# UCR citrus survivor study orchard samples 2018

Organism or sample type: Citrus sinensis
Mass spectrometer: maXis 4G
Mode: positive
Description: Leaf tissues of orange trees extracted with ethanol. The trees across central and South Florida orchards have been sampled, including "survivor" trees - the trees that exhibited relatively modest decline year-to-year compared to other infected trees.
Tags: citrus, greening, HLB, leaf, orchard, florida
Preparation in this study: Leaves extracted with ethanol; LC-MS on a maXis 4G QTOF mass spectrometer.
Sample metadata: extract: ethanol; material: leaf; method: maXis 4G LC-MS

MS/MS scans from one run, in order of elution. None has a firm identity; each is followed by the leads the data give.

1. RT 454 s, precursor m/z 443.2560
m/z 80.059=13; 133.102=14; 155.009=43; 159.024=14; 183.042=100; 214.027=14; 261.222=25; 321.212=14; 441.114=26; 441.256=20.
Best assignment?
Tentative composition C23H40O6P+. This ion alone may not settle the call.

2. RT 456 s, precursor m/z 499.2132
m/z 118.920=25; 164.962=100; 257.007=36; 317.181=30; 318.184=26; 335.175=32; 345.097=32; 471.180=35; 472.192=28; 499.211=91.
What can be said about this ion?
Tentative composition C23H37N2O6P2+. A better scan would help confirm this.

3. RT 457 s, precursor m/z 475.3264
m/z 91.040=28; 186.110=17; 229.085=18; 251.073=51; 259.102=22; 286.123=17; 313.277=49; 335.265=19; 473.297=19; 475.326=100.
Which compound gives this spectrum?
Tentative composition C25H47O8+. A better scan would help confirm this. Some main peaks are unassigned, so the spectrum may be mixed.

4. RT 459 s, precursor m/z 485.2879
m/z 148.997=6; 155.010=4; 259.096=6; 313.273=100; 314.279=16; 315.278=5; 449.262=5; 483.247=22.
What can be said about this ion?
Probably LPG 16:0, C22H45O9P, as [M+H]+. A better scan would help confirm this. Estimated probability 0.70.
Assigned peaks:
  313.273 C19H37O3+ loss of C3H9O6P
  155.010 C3H8O5P+

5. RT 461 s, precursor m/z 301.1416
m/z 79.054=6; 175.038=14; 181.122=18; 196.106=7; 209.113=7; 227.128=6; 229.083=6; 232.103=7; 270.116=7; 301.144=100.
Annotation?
Small ions: 79.054 C6H7+.

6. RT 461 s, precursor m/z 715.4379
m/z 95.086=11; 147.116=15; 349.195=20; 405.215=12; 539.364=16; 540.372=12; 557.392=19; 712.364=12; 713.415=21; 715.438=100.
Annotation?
Tentative composition C39H64NaO10+. A better scan would help confirm this.

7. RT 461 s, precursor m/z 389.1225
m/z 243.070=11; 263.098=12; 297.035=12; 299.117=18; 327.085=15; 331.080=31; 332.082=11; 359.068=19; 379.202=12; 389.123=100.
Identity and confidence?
Tentative composition C20H21O8+. A better scan would help confirm this.

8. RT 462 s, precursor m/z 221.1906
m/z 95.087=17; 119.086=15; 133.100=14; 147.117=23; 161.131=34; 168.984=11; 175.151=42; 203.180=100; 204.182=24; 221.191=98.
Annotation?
Composition C15H25O+; not identified further.

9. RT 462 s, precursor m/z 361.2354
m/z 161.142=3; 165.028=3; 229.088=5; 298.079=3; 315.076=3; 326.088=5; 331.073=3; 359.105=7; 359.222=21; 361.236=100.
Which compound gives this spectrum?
Tentative composition C20H34NaO4+. A better scan would help confirm this.

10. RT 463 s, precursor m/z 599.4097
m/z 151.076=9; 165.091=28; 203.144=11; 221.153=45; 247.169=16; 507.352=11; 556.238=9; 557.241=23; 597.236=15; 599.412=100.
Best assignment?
Tentative composition C40H55O4+. A better scan would help confirm this. Estimated probability 0.81.
Assigned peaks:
  599.412 C40H55O4+ (precursor)
  247.169 C16H23O2+
  221.153 C14H21O2+
  203.144 C14H19O+
  165.091 C10H13O2+
  151.076 C9H11O2+

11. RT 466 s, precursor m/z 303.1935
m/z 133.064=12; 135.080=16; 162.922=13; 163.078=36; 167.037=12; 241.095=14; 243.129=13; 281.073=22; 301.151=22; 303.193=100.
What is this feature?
Tentative composition C17H28NaO3+. A better scan would help confirm this. Some main peaks are unassigned, so the spectrum may be mixed.

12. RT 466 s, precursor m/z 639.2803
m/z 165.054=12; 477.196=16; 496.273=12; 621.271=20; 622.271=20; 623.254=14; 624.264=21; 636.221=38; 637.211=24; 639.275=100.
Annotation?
Losses from the precursor: H2O to 621.271.

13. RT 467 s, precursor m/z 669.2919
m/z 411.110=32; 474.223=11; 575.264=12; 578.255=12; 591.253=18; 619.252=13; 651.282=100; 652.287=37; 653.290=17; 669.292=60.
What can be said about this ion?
Tentative composition C37H41N4O8+. A better scan would help confirm this. Estimated probability 0.88.
Assigned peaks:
  669.292 C37H41N4O8+ (precursor)
  651.282 C37H39N4O7+ loss of H2O
  578.255 C36H36NO6+ loss of CH5N3O2
  411.110 C23H15N4O4+

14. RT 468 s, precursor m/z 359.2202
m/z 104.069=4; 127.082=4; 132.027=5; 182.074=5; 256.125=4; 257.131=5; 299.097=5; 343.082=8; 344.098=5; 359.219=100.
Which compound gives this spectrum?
Tentative composition C20H32NaO4+.

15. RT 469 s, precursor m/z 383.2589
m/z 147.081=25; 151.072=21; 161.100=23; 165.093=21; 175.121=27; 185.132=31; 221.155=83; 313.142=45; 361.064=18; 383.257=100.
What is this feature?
Tentative composition C25H35O3+. A better scan would help confirm this.
